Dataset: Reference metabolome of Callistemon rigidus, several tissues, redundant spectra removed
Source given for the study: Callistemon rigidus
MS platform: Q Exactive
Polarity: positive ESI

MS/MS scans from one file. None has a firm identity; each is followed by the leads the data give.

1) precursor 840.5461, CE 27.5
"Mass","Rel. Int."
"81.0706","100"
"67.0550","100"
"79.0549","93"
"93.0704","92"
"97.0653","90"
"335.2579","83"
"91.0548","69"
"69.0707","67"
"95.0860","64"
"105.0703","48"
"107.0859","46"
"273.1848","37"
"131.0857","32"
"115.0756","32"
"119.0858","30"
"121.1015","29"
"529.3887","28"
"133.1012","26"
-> Small ions: 133.1012 C10H13+, 131.0857 C10H11+, 121.1015 C9H13+, 119.0858 C9H11+, 115.0756 C6H11O2+, 107.0859 C8H11+, 105.0703 C8H9+, 97.0653 C6H9O+, 95.0860 C7H11+, 93.0704 C7H9+, 91.0548 C7H7+, 81.0706 C6H9+.

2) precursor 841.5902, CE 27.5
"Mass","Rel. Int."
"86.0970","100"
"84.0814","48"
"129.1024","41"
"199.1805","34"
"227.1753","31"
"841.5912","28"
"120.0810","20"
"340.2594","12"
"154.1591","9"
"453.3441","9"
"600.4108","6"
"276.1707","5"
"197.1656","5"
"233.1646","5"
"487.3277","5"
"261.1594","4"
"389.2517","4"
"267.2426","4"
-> Small ions: 154.1591 C10H20N+, 129.1024 C6H13N2O+, 120.0810 C8H10N+, 86.0970 C5H12N+, 84.0814 C5H10N+.

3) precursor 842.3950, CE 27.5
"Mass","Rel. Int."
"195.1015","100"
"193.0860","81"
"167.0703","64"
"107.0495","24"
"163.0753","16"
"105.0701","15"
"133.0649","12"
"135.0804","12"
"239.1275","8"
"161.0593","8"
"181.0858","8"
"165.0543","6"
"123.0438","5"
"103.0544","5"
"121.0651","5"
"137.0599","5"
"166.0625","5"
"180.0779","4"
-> Small ions: 135.0804 C9H11O+, 123.0438 C7H7O2+, 107.0495 C7H7O+, 105.0701 C8H9+, 103.0544 C8H7+.

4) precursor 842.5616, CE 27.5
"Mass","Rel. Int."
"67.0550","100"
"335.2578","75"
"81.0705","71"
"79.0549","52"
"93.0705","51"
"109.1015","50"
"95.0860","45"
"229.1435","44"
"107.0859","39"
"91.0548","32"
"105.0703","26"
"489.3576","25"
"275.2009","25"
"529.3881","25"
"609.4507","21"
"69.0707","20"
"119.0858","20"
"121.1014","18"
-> Small ions: 121.1014 C9H13+, 119.0858 C9H11+, 109.1015 C8H13+, 107.0859 C8H11+, 105.0703 C8H9+, 95.0860 C7H11+, 93.0705 C7H9+, 91.0548 C7H7+, 81.0705 C6H9+, 79.0549 C6H7+.

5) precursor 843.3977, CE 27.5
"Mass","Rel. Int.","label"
"843.3983","100","C39H64NaO18+ (precursor)"
"453.2091","10","C21H34NaO9+"
"615.2614","9","C27H44NaO14+"
"97.0289","8","C5H5O2+"
"85.0290","8","C4H5O2+"
"61.0292","7","C2H5O2+"
"469.2041","6","C21H34NaO10+"
"405.1372","6","C15H26NaO11+"
"81.0705","6","C6H9+"
"73.0292","5","C3H5O2+"
"67.0550","4","C5H7+"
"69.0343","4","C4H5O+"
"81.0341","4","C5H5O+"
"91.0397","4","C3H7O3+"
"93.0704","3","C7H9+"
"631.2554","3",""
"243.0841","3","C9H16NaO6+"
"79.0549","3","C6H7+"
-> C39H64NaO18+; most likely C39H64O18 as [M+Na]+. No structure assigned. (p = 0.81)

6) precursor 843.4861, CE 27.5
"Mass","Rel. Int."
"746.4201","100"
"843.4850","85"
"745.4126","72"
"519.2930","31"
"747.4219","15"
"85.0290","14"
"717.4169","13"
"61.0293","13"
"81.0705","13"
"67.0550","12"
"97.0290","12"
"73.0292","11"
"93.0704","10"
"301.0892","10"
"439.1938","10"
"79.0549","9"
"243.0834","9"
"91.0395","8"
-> Small ions: 97.0290 C5H5O2+, 93.0704 C7H9+, 91.0395 C3H7O3+, 85.0290 C4H5O2+, 81.0705 C6H9+, 79.0549 C6H7+.

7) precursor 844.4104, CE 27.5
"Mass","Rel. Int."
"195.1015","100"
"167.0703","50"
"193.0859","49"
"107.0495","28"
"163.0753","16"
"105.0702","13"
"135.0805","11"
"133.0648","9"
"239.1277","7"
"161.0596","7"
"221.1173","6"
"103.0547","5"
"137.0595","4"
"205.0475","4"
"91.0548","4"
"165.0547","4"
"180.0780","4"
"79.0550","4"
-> Small ions: 135.0805 C9H11O+, 107.0495 C7H7O+, 105.0702 C8H9+, 103.0547 C8H7+.

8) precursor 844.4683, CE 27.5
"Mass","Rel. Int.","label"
"439.3204","100","C29H43O3+"
"109.1015","83","C8H13+"
"421.3098","55","C29H41O2+"
"95.0861","32","C7H11+"
"467.3154","26","C30H43O4+"
"107.0858","25","C8H11+"
"393.3154","25","C28H41O+"
"81.0705","23","C6H9+"
"119.0858","21","C9H11+"
"105.0702","20","C8H9+"
"93.0704","20","C7H9+"
"145.1012","19","C11H13+"
"67.0550","19","C5H7+"
"121.1014","19","C9H13+"
"187.1479","19","C14H19+"
"159.1171","17","C12H15+"
"173.1325","16","C13H17+"
"111.0807","16","C7H11O+"
-> C42H70NO16+; most likely C42H66O16 as [M+NH4]+. No structure assigned. Likely class: Prenol lipids. (p = 0.99).
Possible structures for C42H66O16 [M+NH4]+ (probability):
CC1CCC2(C(=O)OC3OC(COC4OC(CO)C(O)C(O)C4O)C(O)C(O)C3O)CCC3(C)C(=CCC4C5(C)CCC(O)C(C)(C(=O)O)C5CCC43C)C2C1(C)O: 6%
CC1CCC2C(C(=O)OC3OC(COC4OC(CO)C(O)C(O)C4O)C(O)C(O)C3O)CC3(C)C(=CCC4C5(C)CCC(O)C(C)(C(=O)O)C5CCC43C)C2C1(C)O: 6%
none of these: 88%

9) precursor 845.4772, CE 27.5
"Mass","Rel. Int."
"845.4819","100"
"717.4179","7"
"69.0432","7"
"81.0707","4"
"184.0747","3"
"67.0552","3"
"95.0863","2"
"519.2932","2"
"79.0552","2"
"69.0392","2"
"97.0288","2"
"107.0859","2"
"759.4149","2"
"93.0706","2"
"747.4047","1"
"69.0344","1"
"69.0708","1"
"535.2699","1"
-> Small ions: 107.0859 C8H11+, 97.0288 C5H5O2+.

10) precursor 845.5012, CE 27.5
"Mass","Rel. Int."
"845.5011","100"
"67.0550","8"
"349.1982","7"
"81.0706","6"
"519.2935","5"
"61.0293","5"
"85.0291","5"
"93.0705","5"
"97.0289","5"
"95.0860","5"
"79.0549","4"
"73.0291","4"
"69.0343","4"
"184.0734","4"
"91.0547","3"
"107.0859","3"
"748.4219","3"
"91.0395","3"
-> Small ions: 107.0859 C8H11+, 97.0289 C5H5O2+, 95.0860 C7H11+, 93.0705 C7H9+, 91.0547 C7H7+, 91.0395 C3H7O3+, 85.0291 C4H5O2+, 81.0706 C6H9+, 79.0549 C6H7+.

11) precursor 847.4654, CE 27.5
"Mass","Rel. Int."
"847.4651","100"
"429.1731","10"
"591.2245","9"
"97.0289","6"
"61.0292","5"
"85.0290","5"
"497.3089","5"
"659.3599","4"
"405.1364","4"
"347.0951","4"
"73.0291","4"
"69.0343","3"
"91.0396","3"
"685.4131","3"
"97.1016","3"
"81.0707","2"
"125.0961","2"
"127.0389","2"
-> Losses from the precursor: C6H10O5 to 685.4131. Small ions: 127.0389 C6H7O3+, 125.0961 C8H13O+, 97.1016 C7H13+, 97.0289 C5H5O2+, 91.0396 C3H7O3+, 85.0290 C4H5O2+, 73.0291 C3H5O2+.

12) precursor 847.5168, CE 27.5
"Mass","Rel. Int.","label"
"847.5172","100","C45H76NaO13+ (precursor)"
"569.2924","8","C27H46NaO11+"
"67.0551","7","C5H7+"
"81.0706","6","C6H9+"
"85.0292","6","C4H5O2+"
"93.0704","5","C7H9+"
"519.2925","5","C27H44NaO8+"
"97.0290","5","C5H5O2+"
"61.0293","5","C2H5O2+"
"79.0549","4","C6H7+"
"95.0860","4","C7H11+"
"69.0343","3","C4H5O+"
"109.1015","3","C8H13+"
"73.0292","3","C3H5O2+"
"91.0547","3","C7H7+"
"91.0395","3","C3H7O3+"
"69.0707","3","C5H9+"
"107.0858","3","C8H11+"
-> C45H76NaO13+; most likely C45H76O13 as [M+Na]+. No structure assigned. (p = 0.76)

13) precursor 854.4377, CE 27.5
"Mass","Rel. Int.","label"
"211.1328","100","C12H19O3+"
"81.0341","96","C5H5O+"
"495.2949","92","C27H43O8+"
"285.1694","87","C15H25O5+"
"193.1224","67","C12H17O2+"
"267.1589","49","C15H23O4+"
"91.0548","47","C7H7+"
"85.0290","46","C4H5O2+"
"477.2846","36","C27H41O7+"
"81.0705","36","C6H9+"
"95.0496","35","C6H7O+"
"79.0549","34","C6H7+"
"83.0862","33","C6H11+"
"67.0550","32","C5H7+"
"105.0702","32","C8H9+"
"459.2740","32","C27H39O6+"
"119.0857","27","C9H11+"
"175.1118","23","C12H15O+"
-> Tentative composition C39H68NO19+. (p = 0.63)

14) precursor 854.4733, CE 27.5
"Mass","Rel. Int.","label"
"463.3054","100","C27H43O6+"
"81.0706","83","C6H9+"
"67.0551","62","C5H7+"
"93.0704","38","C7H9+"
"437.2901","34","C25H41O6+"
"79.0549","28","C6H7+"
"495.3387","27",""
"269.1747","25","C15H25O4+"
"91.0548","23","C7H7+"
"107.0860","22","C8H11+"
"149.1325","21","C11H17+"
"95.0861","16","C7H11+"
"109.1016","14","C8H13+"
"71.0500","14","C4H7O+"
"69.0707","14","C5H9+"
"83.0862","13","C6H11+"
"121.1014","11","C9H13+"
"133.1013","11","C10H13+"
-> C40H72NO18+; most likely C40H68O18 as [M+NH4]+. No structure assigned. (p = 0.77)

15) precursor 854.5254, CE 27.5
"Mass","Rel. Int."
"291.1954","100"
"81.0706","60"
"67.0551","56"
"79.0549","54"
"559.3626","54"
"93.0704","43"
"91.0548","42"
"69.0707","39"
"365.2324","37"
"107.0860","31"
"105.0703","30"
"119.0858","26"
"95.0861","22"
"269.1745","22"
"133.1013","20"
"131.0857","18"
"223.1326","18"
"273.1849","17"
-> Small ions: 133.1013 C10H13+, 131.0857 C10H11+, 119.0858 C9H11+, 107.0860 C8H11+, 105.0703 C8H9+, 95.0861 C7H11+, 93.0704 C7H9+, 91.0548 C7H7+.

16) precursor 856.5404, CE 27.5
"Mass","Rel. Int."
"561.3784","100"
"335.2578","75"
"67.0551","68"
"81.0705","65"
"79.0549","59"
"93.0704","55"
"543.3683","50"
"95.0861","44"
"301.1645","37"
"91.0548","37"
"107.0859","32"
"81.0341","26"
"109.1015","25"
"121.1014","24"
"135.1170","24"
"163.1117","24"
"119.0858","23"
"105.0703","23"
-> Small ions: 163.1117 C11H15O+, 135.1170 C10H15+, 121.1014 C9H13+, 119.0858 C9H11+, 109.1015 C8H13+, 107.0859 C8H11+, 105.0703 C8H9+, 95.0861 C7H11+, 93.0704 C7H9+, 91.0548 C7H7+, 81.0705 C6H9+, 81.0341 C5H5O+, 79.0549 C6H7+.

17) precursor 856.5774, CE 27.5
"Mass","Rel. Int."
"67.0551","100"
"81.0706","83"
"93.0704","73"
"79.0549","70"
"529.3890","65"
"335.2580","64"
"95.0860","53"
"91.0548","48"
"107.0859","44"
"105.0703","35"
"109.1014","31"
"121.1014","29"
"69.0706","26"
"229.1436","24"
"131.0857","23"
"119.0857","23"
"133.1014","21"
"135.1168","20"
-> Small ions: 135.1168 C10H15+, 133.1014 C10H13+, 131.0857 C10H11+, 121.1014 C9H13+, 119.0857 C9H11+, 109.1014 C8H13+, 107.0859 C8H11+, 105.0703 C8H9+, 95.0860 C7H11+, 93.0704 C7H9+, 91.0548 C7H7+, 81.0706 C6H9+, 79.0549 C6H7+.

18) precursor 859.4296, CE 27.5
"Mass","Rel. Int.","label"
"859.4289","100","C40H68NaO18+ (precursor)"
"787.3723","8","C36H60NaO17+"
"453.2100","8","C21H34NaO9+"
"85.0290","7","C4H5O2+"
"615.2614","7","C27H44NaO14+"
"485.2348","7","C22H38NaO10+"
"97.0289","7","C5H5O2+"
"647.2874","6","C28H48NaO15+"
"61.0293","6","C2H5O2+"
"81.0706","6","C6H9+"
"405.1358","5","C15H26NaO11+"
"67.0550","5","C5H7+"
"73.0291","5","C3H5O2+"
"91.0395","4","C3H7O3+"
"93.0704","4","C7H9+"
"71.0498","4","C4H7O+"
"69.0343","3","C4H5O+"
"91.0547","3","C7H7+"
-> C40H68NaO18+; most likely C40H68O18 as [M+Na]+. No structure assigned. (p = 0.76)

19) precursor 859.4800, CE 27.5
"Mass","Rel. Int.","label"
"859.4805","100","C45H72NaO14+ (precursor)"
"549.2673","7","C27H42NaO10+"
"81.0706","7","C6H9+"
"67.0550","7","C5H7+"
"551.2817","6","C27H44NaO10+"
"79.0550","5","C6H7+"
"97.0289","5","C5H5O2+"
"93.0705","5","C7H9+"
"91.0547","5","C7H7+"
"61.0292","4","C2H5O2+"
"243.0840","4","C9H16NaO6+"
"69.0707","4","C5H9+"
"107.0860","4","C8H11+"
"85.0290","4","C4H5O2+"
"73.0291","3","C3H5O2+"
"69.0342","3","C4H5O+"
"81.0342","3","C5H5O+"
"119.0857","3","C9H11+"
-> Tentative composition C45H72NaO14+. (p = 0.65)

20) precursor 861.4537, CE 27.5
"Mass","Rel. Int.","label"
"861.4538","100","C51H66NaO10+ (precursor)"
"423.1047","97","C21H20NaO8+"
"424.1068","7",""
"95.0860","5","C7H11+"
"81.0705","3",""
"67.0549","2",""
"93.0703","2",""
-> Tentative composition C51H66NaO10+. Likely class: Prenol lipids. (p = 0.60)

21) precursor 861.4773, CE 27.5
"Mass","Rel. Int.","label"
"177.0546","100","C10H9O3+"
"145.0284","58","C9H5O2+"
"117.0337","23","C8H5O+"
"137.0597","22","C8H9O2+"
"201.0546","14","C12H9O3+"
"91.0547","10","C7H7+"
"179.0701","9","C10H11O3+"
"149.0596","9","C9H9O2+"
"147.0439","8","C9H7O2+"
"162.0676","8",""
"119.0495","8","C8H7O+"
"89.0391","8","C7H5+"
"119.0858","8","C9H11+"
"105.0703","8","C8H9+"
"325.1066","7","C19H17O5+"
"145.1011","7","C11H13+"
"107.0858","6","C8H11+"
"323.0912","6","C19H15O5+"
-> Tentative composition C50H69O12+. (p = 0.81)

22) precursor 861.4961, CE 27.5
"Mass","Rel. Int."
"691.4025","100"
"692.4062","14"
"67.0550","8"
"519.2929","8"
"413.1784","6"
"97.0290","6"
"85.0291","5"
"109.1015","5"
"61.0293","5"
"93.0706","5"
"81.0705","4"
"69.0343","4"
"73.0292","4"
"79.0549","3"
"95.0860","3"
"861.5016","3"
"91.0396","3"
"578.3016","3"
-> Small ions: 109.1015 C8H13+, 97.0290 C5H5O2+.

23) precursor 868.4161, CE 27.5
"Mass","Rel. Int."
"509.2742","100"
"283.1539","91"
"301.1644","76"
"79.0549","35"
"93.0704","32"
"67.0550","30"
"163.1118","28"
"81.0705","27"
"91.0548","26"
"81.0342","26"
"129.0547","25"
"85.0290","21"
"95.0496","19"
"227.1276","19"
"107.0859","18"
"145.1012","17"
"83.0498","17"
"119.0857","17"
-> Small ions: 163.1118 C11H15O+, 145.1012 C11H13+, 129.0547 C6H9O3+, 119.0857 C9H11+, 107.0859 C8H11+, 95.0496 C6H7O+, 93.0704 C7H9+, 91.0548 C7H7+, 85.0290 C4H5O2+, 83.0498 C5H7O+, 81.0705 C6H9+, 81.0342 C5H5O+, 79.0549 C6H7+.

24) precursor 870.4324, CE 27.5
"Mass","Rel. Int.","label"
"81.0342","100","C5H5O+"
"211.1329","98","C12H19O3+"
"193.1224","84","C12H17O2+"
"301.1645","75","C15H25O6+"
"511.2902","73","C27H43O9+"
"285.1697","68","C15H25O5+"
"91.0548","56","C7H7+"
"67.0550","55","C5H7+"
"79.0549","52","C6H7+"
"81.0706","50","C6H9+"
"95.0497","49","C6H7O+"
"85.0290","43","C4H5O2+"
"83.0862","40","C6H11+"
"129.0549","38","C6H9O3+"
"93.0704","35","C7H9+"
"105.0703","35","C8H9+"
"83.0498","35","C5H7O+"
"267.1590","32","C15H23O4+"
-> Tentative composition C39H68NO20+.

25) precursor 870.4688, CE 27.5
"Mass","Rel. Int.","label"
"461.2895","100","C27H41O6+"
"267.1590","44","C15H23O4+"
"81.0341","42","C5H5O+"
"269.1747","36","C15H25O4+"
"81.0705","33","C6H9+"
"67.0550","28","C5H7+"
"93.0704","24","C7H9+"
"79.0549","18","C6H7+"
"91.0547","15","C7H7+"
"95.0497","15","C6H7O+"
"83.0862","14","C6H11+"
"107.0859","13","C8H11+"
"149.1325","11","C11H17+"
"193.1225","11","C12H17O2+"
"462.2934","11",""
"95.0860","9","C7H11+"
"121.1014","9","C9H13+"
"105.0702","9","C8H9+"
-> C40H72NO19+; most likely C40H68O19 as [M+NH4]+. No structure assigned. (p = 0.75)
